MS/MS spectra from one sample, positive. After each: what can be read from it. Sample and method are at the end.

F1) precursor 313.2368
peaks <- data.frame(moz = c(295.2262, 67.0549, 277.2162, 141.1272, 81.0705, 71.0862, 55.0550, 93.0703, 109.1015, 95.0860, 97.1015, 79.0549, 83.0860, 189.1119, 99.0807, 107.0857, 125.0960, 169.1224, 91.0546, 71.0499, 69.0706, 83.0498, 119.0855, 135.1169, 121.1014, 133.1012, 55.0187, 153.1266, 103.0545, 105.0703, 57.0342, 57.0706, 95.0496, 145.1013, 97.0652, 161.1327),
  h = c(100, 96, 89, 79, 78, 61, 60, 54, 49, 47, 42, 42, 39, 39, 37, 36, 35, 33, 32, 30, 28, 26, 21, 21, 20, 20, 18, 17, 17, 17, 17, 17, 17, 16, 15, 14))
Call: Composition C18H33O4+; not identified further. Collision energy 27.5.
Peak formulas, by exact mass: 55.0187 C3H3O+ | 55.0550 C4H7+ | 57.0342 C3H5O+ | 57.0706 C4H9+ | 67.0549 C5H7+ | 69.0706 C5H9+ | 71.0499 C4H7O+ | 71.0862 C5H11+ | 79.0549 C6H7+ | 81.0705 C6H9+ | 83.0498 C5H7O+ | 83.0860 C6H11+ | 91.0546 C7H7+ | 93.0703 C7H9+ | 95.0496 C6H7O+ | 95.0860 C7H11+ | 97.0652 C6H9O+ | 97.1015 C7H13+ | 99.0807 C6H11O+ | 103.0545 C8H7+ | 105.0703 C8H9+ | 107.0857 C8H11+ | 109.1015 C8H13+ | 119.0855 C9H11+ | 121.1014 C9H13+ | 125.0960 C8H13O+ | 133.1012 C10H13+ | 135.1169 C10H15+ | 141.1272 C9H17O+ | 145.1013 C11H13+ | 161.1327 C12H17+ | 169.1224 C10H17O2+ | 189.1119 C9H17O4+ | 277.2162 C18H29O2+

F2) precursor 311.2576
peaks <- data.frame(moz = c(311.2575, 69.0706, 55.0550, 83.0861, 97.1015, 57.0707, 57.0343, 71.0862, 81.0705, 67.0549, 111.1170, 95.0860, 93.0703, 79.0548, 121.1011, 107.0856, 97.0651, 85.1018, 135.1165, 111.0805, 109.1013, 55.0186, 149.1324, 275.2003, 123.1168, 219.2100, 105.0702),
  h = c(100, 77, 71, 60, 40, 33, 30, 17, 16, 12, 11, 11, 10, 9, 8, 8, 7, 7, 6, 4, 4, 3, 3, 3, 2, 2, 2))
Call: A weak lead: MG 16:1, C19H36O4, [M+H-H2O]+. Collision energy 27.5.
Peak formulas, by exact mass: 55.0186 C3H3O+ | 55.0550 C4H7+ | 57.0343 C3H5O+ | 57.0707 C4H9+ | 67.0549 C5H7+ | 69.0706 C5H9+ | 71.0862 C5H11+ | 79.0548 C6H7+ | 81.0705 C6H9+ | 83.0861 C6H11+ | 85.1018 C6H13+ | 93.0703 C7H9+ | 95.0860 C7H11+ | 97.0651 C6H9O+ | 97.1015 C7H13+ | 107.0856 C8H11+ | 109.1013 C8H13+ | 111.0805 C7H11O+ | 111.1170 C8H15+ | 121.1011 C9H13+ | 135.1165 C10H15+ | 149.1324 C11H17+ | 311.2575 C19H35O3+ (precursor)

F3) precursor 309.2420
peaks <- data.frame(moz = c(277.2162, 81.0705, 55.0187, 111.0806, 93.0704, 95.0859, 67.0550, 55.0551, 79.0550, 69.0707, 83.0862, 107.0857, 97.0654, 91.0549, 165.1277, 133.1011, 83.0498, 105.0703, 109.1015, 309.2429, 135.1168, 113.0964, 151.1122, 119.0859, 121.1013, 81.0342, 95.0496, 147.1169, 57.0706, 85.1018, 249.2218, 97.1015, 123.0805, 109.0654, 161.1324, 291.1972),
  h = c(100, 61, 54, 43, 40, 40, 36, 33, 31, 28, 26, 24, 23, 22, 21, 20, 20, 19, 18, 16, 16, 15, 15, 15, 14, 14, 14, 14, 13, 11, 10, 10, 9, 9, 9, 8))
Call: Likely formula C19H32O3 ([M+H]+, ion C19H33O3+). Collision energy 27.5.
Possible structures for C19H32O3 [M+H]+ (probability): CCCCCCC1C=CC(=O)C1CCCCCCC(=O)OC 10% | none of these 90%
Peak formulas, by exact mass: 55.0187 C3H3O+ | 55.0551 C4H7+ | 57.0706 C4H9+ | 67.0550 C5H7+ | 69.0707 C5H9+ | 79.0550 C6H7+ | 81.0342 C5H5O+ | 81.0705 C6H9+ | 83.0498 C5H7O+ | 83.0862 C6H11+ | 85.1018 C6H13+ | 91.0549 C7H7+ | 93.0704 C7H9+ | 95.0496 C6H7O+ | 95.0859 C7H11+ | 97.0654 C6H9O+ | 97.1015 C7H13+ | 105.0703 C8H9+ | 107.0857 C8H11+ | 109.0654 C7H9O+ | 109.1015 C8H13+ | 111.0806 C7H11O+ | 113.0964 C7H13O+ | 119.0859 C9H11+ | 121.1013 C9H13+ | 123.0805 C8H11O+ | 133.1011 C10H13+ | 135.1168 C10H15+ | 147.1169 C11H15+ | 151.1122 C10H15O+ | 161.1324 C12H17+ | 165.1277 C11H17O+ | 249.2218 C17H29O+ | 277.2162 C18H29O2+ | 309.2429 C19H33O3+ (precursor)

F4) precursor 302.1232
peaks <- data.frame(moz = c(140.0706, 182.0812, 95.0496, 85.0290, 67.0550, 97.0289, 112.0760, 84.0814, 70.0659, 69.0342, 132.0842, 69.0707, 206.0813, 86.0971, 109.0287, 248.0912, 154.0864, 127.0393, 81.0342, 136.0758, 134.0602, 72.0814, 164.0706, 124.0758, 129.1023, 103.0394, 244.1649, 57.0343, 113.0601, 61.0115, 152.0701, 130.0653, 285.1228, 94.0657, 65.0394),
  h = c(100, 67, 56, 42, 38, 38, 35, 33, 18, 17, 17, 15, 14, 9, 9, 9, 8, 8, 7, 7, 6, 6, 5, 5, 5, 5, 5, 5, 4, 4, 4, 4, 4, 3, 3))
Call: Likely formula C13H19NO7 ([M+H]+, ion C13H20NO7+). Collision energy 27.5.
Possible structures for C13H19NO7 [M+H]+ (probability): CCC1=C(C)C(=O)N(C2OC(CO)C(O)C(O)C2O)C1=O 39% | none of these 61%
Peak formulas, by exact mass: 57.0343 C3H5O+ | 67.0550 C5H7+ | 69.0342 C4H5O+ | 69.0707 C5H9+ | 70.0659 C4H8N+ | 72.0814 C4H10N+ | 81.0342 C5H5O+ | 84.0814 C5H10N+ | 85.0290 C4H5O2+ | 86.0971 C5H12N+ | 95.0496 C6H7O+ | 97.0289 C5H5O2+ | 103.0394 C4H7O3+ | 109.0287 C6H5O2+ | 112.0760 C6H10NO+ | 113.0601 C6H9O2+ | 124.0758 C7H10NO+ | 127.0393 C6H7O3+ | 134.0602 C8H8NO+ | 136.0758 C8H10NO+ | 140.0706 C7H10NO2+ | 152.0701 C8H10NO2+ | 154.0864 C8H12NO2+ | 164.0706 C9H10NO2+ | 182.0812 C9H12NO3+ | 206.0813 C11H12NO3+

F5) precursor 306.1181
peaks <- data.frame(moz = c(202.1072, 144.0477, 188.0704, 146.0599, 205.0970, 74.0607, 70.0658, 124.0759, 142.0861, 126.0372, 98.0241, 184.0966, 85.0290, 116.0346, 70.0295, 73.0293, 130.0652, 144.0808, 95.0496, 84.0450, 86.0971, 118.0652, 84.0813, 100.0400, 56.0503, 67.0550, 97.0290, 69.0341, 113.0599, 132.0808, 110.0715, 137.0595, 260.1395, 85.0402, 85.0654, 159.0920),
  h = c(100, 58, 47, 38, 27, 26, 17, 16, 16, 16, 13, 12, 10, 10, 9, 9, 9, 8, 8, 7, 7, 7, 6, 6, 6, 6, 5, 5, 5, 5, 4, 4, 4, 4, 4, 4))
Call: Best ion formula, uncertain: C12H20NO8+. Collision energy 27.5.
Peak formulas, by exact mass: 56.0503 C3H6N+ | 67.0550 C5H7+ | 69.0341 C4H5O+ | 70.0295 C3H4NO+ | 70.0658 C4H8N+ | 73.0293 C3H5O2+ | 74.0607 C3H8NO+ | 84.0450 C4H6NO+ | 84.0813 C5H10N+ | 85.0290 C4H5O2+ | 85.0654 C5H9O+ | 86.0971 C5H12N+ | 95.0496 C6H7O+ | 97.0290 C5H5O2+ | 98.0241 C4H4NO2+ | 100.0400 C4H6NO2+ | 113.0599 C6H9O2+ | 116.0346 C4H6NO3+ | 118.0652 C8H8N+ | 124.0759 C7H10NO+ | 130.0652 C9H8N+ | 132.0808 C9H10N+ | 137.0595 C8H9O2+ | 142.0861 C7H12NO2+ | 144.0808 C10H10N+ | 146.0599 C9H8NO+ | 184.0966 C9H14NO3+ | 188.0704 C11H10NO2+ | 202.1072 C9H16NO4+

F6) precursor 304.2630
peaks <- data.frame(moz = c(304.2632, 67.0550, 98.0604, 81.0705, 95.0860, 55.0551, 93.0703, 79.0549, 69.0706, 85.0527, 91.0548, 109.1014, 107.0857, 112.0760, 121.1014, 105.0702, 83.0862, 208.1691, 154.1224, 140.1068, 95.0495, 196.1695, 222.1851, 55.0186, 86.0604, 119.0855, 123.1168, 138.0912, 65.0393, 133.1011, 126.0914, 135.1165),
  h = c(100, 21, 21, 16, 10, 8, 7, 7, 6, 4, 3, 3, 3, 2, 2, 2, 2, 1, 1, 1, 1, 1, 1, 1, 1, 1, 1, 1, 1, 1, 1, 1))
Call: Best ion formula, uncertain: C20H34NO+. Collision energy 27.5.
Possible structures for C20H33NO [M+H]+ (probability): CCC=CCC=CCC=CCCCCCCCC1=NCCO1 (in silico) 12% | none of these 88%
Peak formulas, by exact mass: 55.0186 C3H3O+ | 55.0551 C4H7+ | 67.0550 C5H7+ | 69.0706 C5H9+ | 79.0549 C6H7+ | 81.0705 C6H9+ | 83.0862 C6H11+ | 86.0604 C4H8NO+ | 91.0548 C7H7+ | 93.0703 C7H9+ | 95.0495 C6H7O+ | 95.0860 C7H11+ | 98.0604 C5H8NO+ | 105.0702 C8H9+ | 107.0857 C8H11+ | 109.1014 C8H13+ | 112.0760 C6H10NO+ | 119.0855 C9H11+ | 121.1014 C9H13+ | 123.1168 C9H15+ | 138.0912 C8H12NO+ | 140.1068 C8H14NO+ | 154.1224 C9H16NO+ | 196.1695 C12H22NO+ | 208.1691 C13H22NO+ | 222.1851 C14H24NO+ | 304.2632 C20H34NO+ (precursor)

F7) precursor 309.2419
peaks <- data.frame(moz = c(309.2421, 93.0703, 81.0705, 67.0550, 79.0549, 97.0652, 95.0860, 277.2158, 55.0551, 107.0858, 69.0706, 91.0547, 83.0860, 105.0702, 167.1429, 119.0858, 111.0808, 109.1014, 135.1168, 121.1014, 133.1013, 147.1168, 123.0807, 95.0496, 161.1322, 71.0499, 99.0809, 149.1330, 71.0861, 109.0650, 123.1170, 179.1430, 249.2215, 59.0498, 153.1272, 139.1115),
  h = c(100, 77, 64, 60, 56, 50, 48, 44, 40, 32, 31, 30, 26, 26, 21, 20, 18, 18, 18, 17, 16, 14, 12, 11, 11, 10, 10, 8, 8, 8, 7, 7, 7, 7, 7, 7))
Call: A weak lead: FA 18:3;O methyl ester, C19H32O3, [M+H]+. Collision energy 27.5.
Peak formulas, by exact mass: 55.0551 C4H7+ | 59.0498 C3H7O+ | 67.0550 C5H7+ | 69.0706 C5H9+ | 71.0499 C4H7O+ | 71.0861 C5H11+ | 79.0549 C6H7+ | 81.0705 C6H9+ | 83.0860 C6H11+ | 91.0547 C7H7+ | 93.0703 C7H9+ | 95.0496 C6H7O+ | 95.0860 C7H11+ | 97.0652 C6H9O+ | 99.0809 C6H11O+ | 105.0702 C8H9+ | 107.0858 C8H11+ | 109.0650 C7H9O+ | 109.1014 C8H13+ | 111.0808 C7H11O+ | 119.0858 C9H11+ | 121.1014 C9H13+ | 123.0807 C8H11O+ | 123.1170 C9H15+ | 133.1013 C10H13+ | 135.1168 C10H15+ | 139.1115 C9H15O+ | 147.1168 C11H15+ | 149.1330 C11H17+ | 153.1272 C10H17O+ | 161.1322 C12H17+ | 167.1429 C11H19O+ | 179.1430 C12H19O+ | 249.2215 C17H29O+ | 309.2421 C19H33O3+ (precursor)

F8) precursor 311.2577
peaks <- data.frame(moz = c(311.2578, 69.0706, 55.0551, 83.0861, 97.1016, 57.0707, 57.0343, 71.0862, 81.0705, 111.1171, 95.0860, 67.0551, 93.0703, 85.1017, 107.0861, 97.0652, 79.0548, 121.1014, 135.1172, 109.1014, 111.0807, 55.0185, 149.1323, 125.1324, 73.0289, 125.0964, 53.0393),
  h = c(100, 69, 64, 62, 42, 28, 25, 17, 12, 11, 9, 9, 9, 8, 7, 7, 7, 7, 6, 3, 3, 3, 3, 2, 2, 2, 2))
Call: A weak lead: MG 16:1, C19H36O4, [M+H-H2O]+. Collision energy 27.5.
Peak formulas, by exact mass: 55.0185 C3H3O+ | 55.0551 C4H7+ | 57.0343 C3H5O+ | 57.0707 C4H9+ | 67.0551 C5H7+ | 69.0706 C5H9+ | 71.0862 C5H11+ | 79.0548 C6H7+ | 81.0705 C6H9+ | 83.0861 C6H11+ | 85.1017 C6H13+ | 93.0703 C7H9+ | 95.0860 C7H11+ | 97.0652 C6H9O+ | 97.1016 C7H13+ | 107.0861 C8H11+ | 109.1014 C8H13+ | 111.0807 C7H11O+ | 111.1171 C8H15+ | 121.1014 C9H13+ | 135.1172 C10H15+ | 149.1323 C11H17+ | 311.2578 C19H35O3+ (precursor)

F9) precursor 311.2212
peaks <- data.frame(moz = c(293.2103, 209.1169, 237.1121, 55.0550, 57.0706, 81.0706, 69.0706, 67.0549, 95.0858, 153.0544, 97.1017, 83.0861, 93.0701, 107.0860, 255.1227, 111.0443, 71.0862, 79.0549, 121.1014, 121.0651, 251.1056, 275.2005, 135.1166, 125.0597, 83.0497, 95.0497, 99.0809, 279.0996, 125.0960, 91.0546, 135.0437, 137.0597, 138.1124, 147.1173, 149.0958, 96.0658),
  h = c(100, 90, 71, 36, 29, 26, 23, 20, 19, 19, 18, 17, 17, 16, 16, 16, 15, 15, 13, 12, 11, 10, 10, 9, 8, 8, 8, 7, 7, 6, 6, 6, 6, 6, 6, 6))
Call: Composition C18H31O4+; not identified further. Collision energy 27.5.
Peak formulas, by exact mass: 55.0550 C4H7+ | 57.0706 C4H9+ | 67.0549 C5H7+ | 69.0706 C5H9+ | 71.0862 C5H11+ | 79.0549 C6H7+ | 81.0706 C6H9+ | 83.0497 C5H7O+ | 83.0861 C6H11+ | 91.0546 C7H7+ | 93.0701 C7H9+ | 95.0497 C6H7O+ | 95.0858 C7H11+ | 97.1017 C7H13+ | 99.0809 C6H11O+ | 107.0860 C8H11+ | 111.0443 C6H7O2+ | 121.0651 C8H9O+ | 121.1014 C9H13+ | 125.0597 C7H9O2+ | 125.0960 C8H13O+ | 135.0437 C8H7O2+ | 135.1166 C10H15+ | 137.0597 C8H9O2+ | 147.1173 C11H15+ | 149.0958 C10H13O+ | 153.0544 C8H9O3+ | 209.1169 C12H17O3+ | 275.2005 C18H27O2+

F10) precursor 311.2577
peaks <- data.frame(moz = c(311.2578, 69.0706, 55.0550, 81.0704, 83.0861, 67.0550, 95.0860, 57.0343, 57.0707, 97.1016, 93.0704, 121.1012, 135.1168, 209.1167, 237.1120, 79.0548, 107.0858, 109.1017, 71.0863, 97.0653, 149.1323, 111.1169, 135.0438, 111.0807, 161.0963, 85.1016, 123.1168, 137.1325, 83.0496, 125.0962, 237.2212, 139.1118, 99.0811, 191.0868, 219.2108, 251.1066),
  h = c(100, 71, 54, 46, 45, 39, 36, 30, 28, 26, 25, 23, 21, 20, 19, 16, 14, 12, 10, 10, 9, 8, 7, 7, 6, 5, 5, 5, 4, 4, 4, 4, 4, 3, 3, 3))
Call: A weak lead: MG 16:1, C19H36O4, [M+H-H2O]+. Collision energy 27.5.
Peak formulas, by exact mass: 55.0550 C4H7+ | 57.0343 C3H5O+ | 57.0707 C4H9+ | 67.0550 C5H7+ | 69.0706 C5H9+ | 71.0863 C5H11+ | 79.0548 C6H7+ | 81.0704 C6H9+ | 83.0496 C5H7O+ | 83.0861 C6H11+ | 85.1016 C6H13+ | 93.0704 C7H9+ | 95.0860 C7H11+ | 97.0653 C6H9O+ | 97.1016 C7H13+ | 99.0811 C6H11O+ | 107.0858 C8H11+ | 109.1017 C8H13+ | 111.0807 C7H11O+ | 111.1169 C8H15+ | 121.1012 C9H13+ | 123.1168 C9H15+ | 125.0962 C8H13O+ | 135.1168 C10H15+ | 137.1325 C10H17+ | 139.1118 C9H15O+ | 149.1323 C11H17+ | 161.0963 C11H13O+ | 219.2108 C16H27+ | 237.2212 C16H29O+ | 311.2578 C19H35O3+ (precursor)

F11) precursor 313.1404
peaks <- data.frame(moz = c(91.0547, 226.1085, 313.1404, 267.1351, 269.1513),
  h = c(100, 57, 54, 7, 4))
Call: Tentatively 2-amino-3-[6-(benzylamino)purin-9-yl]propanoic acid, NC(Cn1cnc2c(NCc3ccccc3)ncnc21)C(=O)O (C15H16N6O2, [M+H]+). Collision energy 27.5.
Possible structures for C15H16N6O2 [M+H]+ (probability): 2-amino-3-[6-(benzylamino)purin-9-yl]propanoic acid, NC(Cn1cnc2c(NCc3ccccc3)ncnc21)C(=O)O 57% | 2-amino-3-(6-benzyl-2-imino-1H-purin-9-yl)propanoic acid, N=c1nc2c(ncn2CC(N)C(=O)O)c(Cc2ccccc2)[nH]1 5% | none of these 38%
Peak formulas, by exact mass: 91.0547 C7H7+ | 226.1085 C12H12N5+ | 267.1351 C14H15N6+ | 269.1513 C14H17N6+ | 313.1404 C15H17N6O2+ (precursor)

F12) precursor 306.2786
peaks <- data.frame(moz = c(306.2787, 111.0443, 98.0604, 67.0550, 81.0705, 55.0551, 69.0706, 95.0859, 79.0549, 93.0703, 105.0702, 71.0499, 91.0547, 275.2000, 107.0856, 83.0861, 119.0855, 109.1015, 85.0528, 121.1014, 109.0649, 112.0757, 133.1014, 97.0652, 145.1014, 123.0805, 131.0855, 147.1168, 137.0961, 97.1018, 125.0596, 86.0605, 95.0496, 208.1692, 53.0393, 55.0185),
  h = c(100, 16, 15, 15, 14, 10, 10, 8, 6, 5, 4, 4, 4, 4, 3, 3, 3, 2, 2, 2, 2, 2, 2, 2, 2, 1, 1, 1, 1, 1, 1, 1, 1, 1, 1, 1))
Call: Composition C20H36NO+; not identified further. Collision energy 27.5.
Possible structures for C20H35NO [M+H]+ (probability): 2-[(8Z,11Z)-heptadeca-8,11-dienyl]-4,5-dihydro-1,3-oxazole, CCCCCC=CCC=CCCCCCCCC1=NCCO1 49% | none of these 51%
Peak formulas, by exact mass: 53.0393 C4H5+ | 55.0185 C3H3O+ | 55.0551 C4H7+ | 67.0550 C5H7+ | 69.0706 C5H9+ | 71.0499 C4H7O+ | 79.0549 C6H7+ | 81.0705 C6H9+ | 83.0861 C6H11+ | 86.0605 C4H8NO+ | 91.0547 C7H7+ | 93.0703 C7H9+ | 95.0496 C6H7O+ | 95.0859 C7H11+ | 97.0652 C6H9O+ | 97.1018 C7H13+ | 98.0604 C5H8NO+ | 105.0702 C8H9+ | 107.0856 C8H11+ | 109.0649 C7H9O+ | 109.1015 C8H13+ | 112.0757 C6H10NO+ | 119.0855 C9H11+ | 121.1014 C9H13+ | 123.0805 C8H11O+ | 131.0855 C10H11+ | 133.1014 C10H13+ | 137.0961 C9H13O+ | 145.1014 C11H13+ | 147.1168 C11H15+ | 208.1692 C13H22NO+ | 306.2787 C20H36NO+ (precursor)

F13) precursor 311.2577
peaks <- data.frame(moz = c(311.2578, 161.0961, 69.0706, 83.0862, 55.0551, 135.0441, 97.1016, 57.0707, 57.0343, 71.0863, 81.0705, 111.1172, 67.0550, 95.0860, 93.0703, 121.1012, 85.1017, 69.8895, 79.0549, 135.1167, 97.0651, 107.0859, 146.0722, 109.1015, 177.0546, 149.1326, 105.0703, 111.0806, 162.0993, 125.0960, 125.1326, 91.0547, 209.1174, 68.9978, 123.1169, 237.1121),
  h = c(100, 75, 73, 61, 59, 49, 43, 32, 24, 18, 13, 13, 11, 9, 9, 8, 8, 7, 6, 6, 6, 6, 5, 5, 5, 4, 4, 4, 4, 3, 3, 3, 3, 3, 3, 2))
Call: A weak lead: MG 16:1, C19H36O4, [M+H-H2O]+. Collision energy 27.5.
Peak formulas, by exact mass: 55.0551 C4H7+ | 57.0343 C3H5O+ | 57.0707 C4H9+ | 67.0550 C5H7+ | 69.0706 C5H9+ | 71.0863 C5H11+ | 79.0549 C6H7+ | 81.0705 C6H9+ | 83.0862 C6H11+ | 85.1017 C6H13+ | 93.0703 C7H9+ | 95.0860 C7H11+ | 97.0651 C6H9O+ | 97.1016 C7H13+ | 105.0703 C8H9+ | 107.0859 C8H11+ | 109.1015 C8H13+ | 111.0806 C7H11O+ | 111.1172 C8H15+ | 121.1012 C9H13+ | 125.0960 C8H13O+ | 125.1326 C9H17+ | 135.1167 C10H15+ | 149.1326 C11H17+ | 161.0961 C11H13O+ | 311.2578 C19H35O3+ (precursor)

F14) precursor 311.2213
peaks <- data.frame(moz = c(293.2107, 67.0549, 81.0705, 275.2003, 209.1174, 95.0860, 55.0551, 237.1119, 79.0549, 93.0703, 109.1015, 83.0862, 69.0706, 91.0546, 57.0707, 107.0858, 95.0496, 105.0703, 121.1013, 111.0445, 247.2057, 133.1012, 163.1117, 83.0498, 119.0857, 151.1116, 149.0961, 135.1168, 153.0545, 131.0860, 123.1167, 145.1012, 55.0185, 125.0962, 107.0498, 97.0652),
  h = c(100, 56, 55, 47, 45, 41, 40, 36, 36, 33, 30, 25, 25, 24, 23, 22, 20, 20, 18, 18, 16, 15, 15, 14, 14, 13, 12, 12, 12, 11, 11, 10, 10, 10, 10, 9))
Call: Composition C18H31O4+; not identified further. Collision energy 27.5.
Peak formulas, by exact mass: 55.0185 C3H3O+ | 55.0551 C4H7+ | 57.0707 C4H9+ | 67.0549 C5H7+ | 69.0706 C5H9+ | 79.0549 C6H7+ | 81.0705 C6H9+ | 83.0498 C5H7O+ | 83.0862 C6H11+ | 91.0546 C7H7+ | 93.0703 C7H9+ | 95.0496 C6H7O+ | 95.0860 C7H11+ | 97.0652 C6H9O+ | 105.0703 C8H9+ | 107.0498 C7H7O+ | 107.0858 C8H11+ | 109.1015 C8H13+ | 111.0445 C6H7O2+ | 119.0857 C9H11+ | 121.1013 C9H13+ | 123.1167 C9H15+ | 125.0962 C8H13O+ | 131.0860 C10H11+ | 133.1012 C10H13+ | 135.1168 C10H15+ | 145.1012 C11H13+ | 149.0961 C10H13O+ | 151.1116 C10H15O+ | 153.0545 C8H9O3+ | 163.1117 C11H15O+ | 209.1174 C12H17O3+ | 247.2057 C17H27O+ | 275.2003 C18H27O2+

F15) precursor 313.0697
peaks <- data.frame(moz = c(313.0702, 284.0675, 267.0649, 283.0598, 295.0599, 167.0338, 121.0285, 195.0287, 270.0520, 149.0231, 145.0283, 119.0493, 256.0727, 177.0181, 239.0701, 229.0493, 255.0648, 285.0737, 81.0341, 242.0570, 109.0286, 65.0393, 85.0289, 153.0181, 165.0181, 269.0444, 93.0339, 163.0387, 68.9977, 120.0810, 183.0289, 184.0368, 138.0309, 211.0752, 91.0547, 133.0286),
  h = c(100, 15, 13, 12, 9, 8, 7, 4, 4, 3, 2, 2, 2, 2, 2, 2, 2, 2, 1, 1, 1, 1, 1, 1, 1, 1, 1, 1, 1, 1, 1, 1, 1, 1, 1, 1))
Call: Likely formula C17H12O6 ([M+H]+, ion C17H13O6+). Collision energy 27.5.
Peak formulas, by exact mass: 65.0393 C5H5+ | 68.9977 C3HO2+ | 81.0341 C5H5O+ | 85.0289 C4H5O2+ | 93.0339 C6H5O+ | 109.0286 C6H5O2+ | 119.0493 C8H7O+ | 121.0285 C7H5O2+ | 145.0283 C9H5O2+ | 149.0231 C8H5O3+ | 153.0181 C7H5O4+ | 163.0387 C9H7O3+ | 165.0181 C8H5O4+ | 167.0338 C8H7O4+ | 177.0181 C9H5O4+ | 183.0289 C8H7O5+ | 195.0287 C9H7O5+ | 211.0752 C14H11O2+ | 229.0493 C13H9O4+ | 239.0701 C15H11O3+ | 255.0648 C15H11O4+ | 256.0727 C15H12O4+• | 267.0649 C16H11O4+ | 269.0444 C15H9O5+ | 270.0520 C15H10O5+• | 283.0598 C16H11O5+ | 295.0599 C17H11O5+ | 313.0702 C17H13O6+ (precursor)

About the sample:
Species named by the depositors: Passiflora edulis
MS platform: Q Exactive
Data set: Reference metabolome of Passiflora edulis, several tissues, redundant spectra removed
